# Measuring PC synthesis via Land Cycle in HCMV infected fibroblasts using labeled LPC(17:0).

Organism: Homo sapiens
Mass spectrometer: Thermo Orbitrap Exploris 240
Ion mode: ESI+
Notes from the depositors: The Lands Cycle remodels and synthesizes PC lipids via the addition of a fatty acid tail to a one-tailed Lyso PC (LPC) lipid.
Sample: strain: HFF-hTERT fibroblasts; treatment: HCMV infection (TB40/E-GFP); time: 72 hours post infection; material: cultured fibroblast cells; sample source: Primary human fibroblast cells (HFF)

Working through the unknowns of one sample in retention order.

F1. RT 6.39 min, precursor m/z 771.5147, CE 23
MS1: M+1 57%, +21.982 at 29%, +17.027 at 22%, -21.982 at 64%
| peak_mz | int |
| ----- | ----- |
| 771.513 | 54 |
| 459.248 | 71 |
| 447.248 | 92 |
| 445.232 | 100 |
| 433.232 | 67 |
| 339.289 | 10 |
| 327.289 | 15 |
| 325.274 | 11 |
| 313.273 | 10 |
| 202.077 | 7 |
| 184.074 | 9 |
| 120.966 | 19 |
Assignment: Ion formula probably C40H77NaO10P+.
Annotated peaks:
771.513 C40H77NaO10P+ precursor
459.248 C21H41NaO7P+
447.248 C20H41NaO7P+
445.232 C20H39NaO7P+
433.232 C19H39NaO7P+
339.289 C21H39O3+
327.289 C20H39O3+
325.274 C20H37O3+
313.273 C19H37O3+

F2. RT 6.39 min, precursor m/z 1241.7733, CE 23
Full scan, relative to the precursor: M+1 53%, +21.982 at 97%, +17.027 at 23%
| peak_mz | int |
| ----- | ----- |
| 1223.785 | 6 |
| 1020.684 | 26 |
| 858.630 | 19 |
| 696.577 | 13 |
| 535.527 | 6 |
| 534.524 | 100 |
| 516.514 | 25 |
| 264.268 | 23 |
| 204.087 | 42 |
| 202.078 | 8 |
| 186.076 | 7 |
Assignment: The ion is C61H113N2O23+. Class: Sphingolipids. Confidence 0.91.
Annotated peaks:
1020.684 C53H98NO17+
858.630 C47H88NO12+
516.514 C35H66NO+
264.268 C18H34N+
204.087 C8H14NO5+
186.076 C8H12NO4+

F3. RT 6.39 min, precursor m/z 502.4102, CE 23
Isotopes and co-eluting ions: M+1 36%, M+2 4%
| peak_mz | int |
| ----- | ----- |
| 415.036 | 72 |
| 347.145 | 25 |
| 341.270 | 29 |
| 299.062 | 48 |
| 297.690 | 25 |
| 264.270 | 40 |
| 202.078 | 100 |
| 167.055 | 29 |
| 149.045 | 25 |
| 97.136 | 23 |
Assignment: Likely siloxane background ion. Confidence 0.95.

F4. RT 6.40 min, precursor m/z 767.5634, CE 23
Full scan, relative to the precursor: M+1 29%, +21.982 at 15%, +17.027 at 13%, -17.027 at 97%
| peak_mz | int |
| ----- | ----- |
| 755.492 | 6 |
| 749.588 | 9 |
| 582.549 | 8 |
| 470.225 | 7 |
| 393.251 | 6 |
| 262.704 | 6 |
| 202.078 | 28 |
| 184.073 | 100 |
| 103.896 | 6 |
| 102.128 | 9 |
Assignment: Ion formula probably C40H81NO10P+. The selected precursor is its M+1 isotope peak. Confidence 0.77.

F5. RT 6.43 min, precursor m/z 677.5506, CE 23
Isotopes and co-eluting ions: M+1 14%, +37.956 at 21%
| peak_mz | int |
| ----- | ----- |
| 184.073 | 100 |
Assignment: Probably SM 32:1;O2, C37H75N2O6P, as [M+H]+. The selected precursor is its M+2 isotope peak. Confidence 0.73.

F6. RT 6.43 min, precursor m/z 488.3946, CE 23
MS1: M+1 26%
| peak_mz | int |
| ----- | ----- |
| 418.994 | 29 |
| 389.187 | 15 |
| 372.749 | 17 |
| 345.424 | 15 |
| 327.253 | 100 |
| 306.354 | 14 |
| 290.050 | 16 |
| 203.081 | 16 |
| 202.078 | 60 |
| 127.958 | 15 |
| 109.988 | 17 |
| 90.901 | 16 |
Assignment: Ion formula probably C27H54NO6+.

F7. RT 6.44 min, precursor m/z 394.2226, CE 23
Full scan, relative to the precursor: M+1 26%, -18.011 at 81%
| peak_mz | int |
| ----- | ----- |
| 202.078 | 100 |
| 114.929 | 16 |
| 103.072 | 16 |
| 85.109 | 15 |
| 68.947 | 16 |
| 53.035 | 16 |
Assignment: Ion formula probably C21H32NO6+. This scan alone may not settle the call. Confidence 0.82.
Annotated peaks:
202.078 C16H10+•

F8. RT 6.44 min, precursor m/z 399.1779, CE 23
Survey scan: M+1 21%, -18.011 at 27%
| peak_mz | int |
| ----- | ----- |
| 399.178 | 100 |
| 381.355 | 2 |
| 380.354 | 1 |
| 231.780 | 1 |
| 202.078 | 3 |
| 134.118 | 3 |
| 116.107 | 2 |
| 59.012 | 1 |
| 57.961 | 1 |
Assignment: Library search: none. No formula scored well.

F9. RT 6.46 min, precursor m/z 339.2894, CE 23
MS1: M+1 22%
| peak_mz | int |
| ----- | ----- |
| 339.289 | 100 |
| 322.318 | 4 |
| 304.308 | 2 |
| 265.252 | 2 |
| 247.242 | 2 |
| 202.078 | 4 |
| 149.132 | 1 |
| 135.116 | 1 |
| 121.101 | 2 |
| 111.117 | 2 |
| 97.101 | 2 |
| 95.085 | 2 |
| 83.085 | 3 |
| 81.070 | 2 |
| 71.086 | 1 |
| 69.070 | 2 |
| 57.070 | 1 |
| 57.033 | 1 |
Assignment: The ion is C21H39O3+. Confidence 1.00.
Annotated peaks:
339.289 C21H39O3+ precursor
265.252 C18H33O+
247.242 C18H31+
149.132 C11H17+
135.116 C10H15+
121.101 C9H13+
111.117 C8H15+
97.101 C7H13+
95.085 C7H11+
83.085 C6H11+
81.070 C6H9+
71.086 C5H11+
69.070 C5H9+
57.070 C4H9+
57.033 C3H5O+

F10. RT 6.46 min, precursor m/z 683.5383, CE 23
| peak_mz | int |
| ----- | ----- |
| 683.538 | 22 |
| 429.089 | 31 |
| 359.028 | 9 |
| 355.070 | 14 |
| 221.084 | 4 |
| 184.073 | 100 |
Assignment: Likely siloxane background ion. Confidence 0.95. The spectrum may be mixed.

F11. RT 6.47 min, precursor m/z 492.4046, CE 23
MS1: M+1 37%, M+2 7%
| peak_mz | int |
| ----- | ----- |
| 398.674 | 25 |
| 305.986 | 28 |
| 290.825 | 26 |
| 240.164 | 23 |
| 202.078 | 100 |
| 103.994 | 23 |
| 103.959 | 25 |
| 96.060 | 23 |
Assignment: Ion formula probably C30H54NO4+. This scan alone may not settle the call. Some main peaks are unassigned, so the spectrum may be mixed.

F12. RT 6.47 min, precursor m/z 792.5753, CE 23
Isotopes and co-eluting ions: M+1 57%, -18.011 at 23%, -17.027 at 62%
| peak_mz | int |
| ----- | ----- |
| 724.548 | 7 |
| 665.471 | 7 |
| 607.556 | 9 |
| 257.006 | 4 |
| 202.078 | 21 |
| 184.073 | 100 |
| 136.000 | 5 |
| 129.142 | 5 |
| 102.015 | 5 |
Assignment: Likely formula C42H82NO10P ([M+H]+, ion C42H83NO10P+). Confidence 0.72.
Annotated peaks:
724.548 C38H79NO9P+
257.006 C6H10O9P+
184.073 C5H15NO4P+

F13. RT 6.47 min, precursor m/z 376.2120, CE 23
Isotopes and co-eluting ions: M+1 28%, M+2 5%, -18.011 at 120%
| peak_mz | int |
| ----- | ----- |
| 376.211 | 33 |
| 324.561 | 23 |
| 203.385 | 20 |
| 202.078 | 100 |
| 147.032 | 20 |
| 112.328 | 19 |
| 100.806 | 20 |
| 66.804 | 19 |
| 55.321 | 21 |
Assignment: Ion formula probably C21H30NO5+. This ion alone may not settle the call.

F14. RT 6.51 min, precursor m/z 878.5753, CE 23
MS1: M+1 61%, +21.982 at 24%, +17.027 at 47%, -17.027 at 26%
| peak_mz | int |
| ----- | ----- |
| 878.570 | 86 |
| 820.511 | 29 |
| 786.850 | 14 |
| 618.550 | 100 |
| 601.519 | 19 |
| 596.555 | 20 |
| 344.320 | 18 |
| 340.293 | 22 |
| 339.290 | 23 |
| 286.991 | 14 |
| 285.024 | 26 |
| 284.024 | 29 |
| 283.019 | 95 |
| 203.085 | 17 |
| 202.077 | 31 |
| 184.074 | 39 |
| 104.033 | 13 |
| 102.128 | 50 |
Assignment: Ion formula probably C45H85NO13P+. This ion alone may not settle the call. Confidence 0.60.
Annotated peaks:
878.570 C45H85NO13P+ precursor
820.511 C42H77O13P+•
601.519 C39H69O4+
286.991 C9H5NO10+•
203.085 C16H11+
184.074 C5H15NO4P+

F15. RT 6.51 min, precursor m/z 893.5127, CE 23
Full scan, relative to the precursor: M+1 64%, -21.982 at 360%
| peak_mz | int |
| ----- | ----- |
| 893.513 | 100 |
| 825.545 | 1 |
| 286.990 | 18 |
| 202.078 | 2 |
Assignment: Ion formula probably C46H79NaO13P+. This scan alone may not settle the call.

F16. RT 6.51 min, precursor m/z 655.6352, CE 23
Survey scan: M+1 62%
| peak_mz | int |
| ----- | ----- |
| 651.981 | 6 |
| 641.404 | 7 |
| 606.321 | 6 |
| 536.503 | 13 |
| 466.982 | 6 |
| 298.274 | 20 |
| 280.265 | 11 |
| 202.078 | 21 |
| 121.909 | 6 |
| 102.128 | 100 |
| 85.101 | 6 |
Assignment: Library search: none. Candidate ion formulas, none certain: C40H83N2O4+, score 0.69. Assuming C40H83N2O4+: peaks explained: 298.274 C18H36NO2+, 102.128 C6H16N+, 85.101 C6H13+.

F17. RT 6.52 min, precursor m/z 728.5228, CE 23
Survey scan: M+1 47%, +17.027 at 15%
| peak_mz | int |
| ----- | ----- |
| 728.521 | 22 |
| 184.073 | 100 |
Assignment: Likely formula C40H74NO8P ([M+H]+, ion C40H75NO8P+). Confidence 0.88.
Annotated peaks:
728.521 C40H75NO8P+ precursor
184.073 C5H15NO4P+

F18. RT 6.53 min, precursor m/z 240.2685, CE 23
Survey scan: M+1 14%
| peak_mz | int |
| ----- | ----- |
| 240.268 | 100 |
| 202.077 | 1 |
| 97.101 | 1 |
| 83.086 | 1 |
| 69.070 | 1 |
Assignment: Ion formula probably C16H34N+. Confidence 0.85.
Annotated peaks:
240.268 C16H34N+ precursor
97.101 C7H13+
83.086 C6H11+
69.070 C5H9+

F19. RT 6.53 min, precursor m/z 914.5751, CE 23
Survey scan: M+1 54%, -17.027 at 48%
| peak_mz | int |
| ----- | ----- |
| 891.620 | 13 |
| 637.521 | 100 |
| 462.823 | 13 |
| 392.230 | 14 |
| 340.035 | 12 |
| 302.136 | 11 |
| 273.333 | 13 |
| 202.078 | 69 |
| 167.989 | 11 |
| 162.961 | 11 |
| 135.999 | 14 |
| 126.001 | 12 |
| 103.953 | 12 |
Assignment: Ion formula probably C48H85NO13P+. This ion alone may not settle the call. Confidence 0.88.
Annotated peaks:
302.136 C10H25NO7P+

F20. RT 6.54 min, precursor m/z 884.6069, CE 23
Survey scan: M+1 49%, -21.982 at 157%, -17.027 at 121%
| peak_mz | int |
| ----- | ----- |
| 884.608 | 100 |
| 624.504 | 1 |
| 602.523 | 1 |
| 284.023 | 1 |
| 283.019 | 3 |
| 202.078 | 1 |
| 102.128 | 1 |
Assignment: The ion is C46H87NNaO13+. This ion alone may not settle the call.

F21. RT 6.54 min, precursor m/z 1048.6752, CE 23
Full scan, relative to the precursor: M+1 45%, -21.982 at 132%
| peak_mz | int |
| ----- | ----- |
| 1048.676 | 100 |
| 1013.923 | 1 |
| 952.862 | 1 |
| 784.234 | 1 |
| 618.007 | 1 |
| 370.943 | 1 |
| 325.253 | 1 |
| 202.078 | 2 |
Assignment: The ion is C52H99NNaO18+. This ion alone may not settle the call.

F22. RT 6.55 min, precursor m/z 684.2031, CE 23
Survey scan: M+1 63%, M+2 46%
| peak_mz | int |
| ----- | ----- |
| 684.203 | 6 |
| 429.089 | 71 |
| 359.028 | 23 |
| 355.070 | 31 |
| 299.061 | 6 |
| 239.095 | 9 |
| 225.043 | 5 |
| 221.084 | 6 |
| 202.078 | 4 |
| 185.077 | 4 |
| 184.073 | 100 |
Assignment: Likely siloxane background ion. Confidence 0.95.

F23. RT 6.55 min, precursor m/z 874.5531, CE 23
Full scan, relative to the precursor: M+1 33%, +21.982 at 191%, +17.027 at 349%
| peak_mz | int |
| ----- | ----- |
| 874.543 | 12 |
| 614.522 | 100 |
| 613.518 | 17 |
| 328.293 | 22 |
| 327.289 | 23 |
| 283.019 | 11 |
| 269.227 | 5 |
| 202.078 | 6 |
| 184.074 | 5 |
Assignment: The ion is C46H82O13P+. The selected precursor is its M+1 isotope peak.

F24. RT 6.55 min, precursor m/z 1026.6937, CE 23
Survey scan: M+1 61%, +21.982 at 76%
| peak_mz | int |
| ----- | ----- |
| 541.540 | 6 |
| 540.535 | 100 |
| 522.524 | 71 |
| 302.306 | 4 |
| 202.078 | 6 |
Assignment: The ion is C52H100NO18+. Some main peaks are unassigned, so the spectrum may be mixed.

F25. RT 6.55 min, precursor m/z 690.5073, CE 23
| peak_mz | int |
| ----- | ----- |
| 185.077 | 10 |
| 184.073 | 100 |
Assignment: Likely formula C37H72NO8P ([M+H]+, ion C37H73NO8P+). Class: Glycerophospholipids. Confidence 0.85. The spectrum may be mixed.
Annotated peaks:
184.073 C5H15NO4P+
